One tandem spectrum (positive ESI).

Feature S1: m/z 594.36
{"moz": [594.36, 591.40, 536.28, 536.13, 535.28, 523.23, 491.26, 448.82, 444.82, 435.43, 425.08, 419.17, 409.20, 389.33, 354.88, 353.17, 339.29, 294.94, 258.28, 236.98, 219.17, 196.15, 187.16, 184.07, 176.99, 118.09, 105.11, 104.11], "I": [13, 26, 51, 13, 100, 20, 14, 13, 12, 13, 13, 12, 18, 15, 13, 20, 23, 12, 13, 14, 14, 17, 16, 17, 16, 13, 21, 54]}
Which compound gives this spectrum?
The ion is C30H54NNaO7P+. This ion alone may not settle the call. RT = 6.5 min

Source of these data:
Sample origin: Homo sapiens
MS platform: maXis
Clinical group: cystic fibrosis
Extract: ethyl acetate then methanol
Method: maXis qTOF, positive mode
Material: sputum
Project: 4y longitudinal
Tags: cystic fibrosis, sputum
Accession: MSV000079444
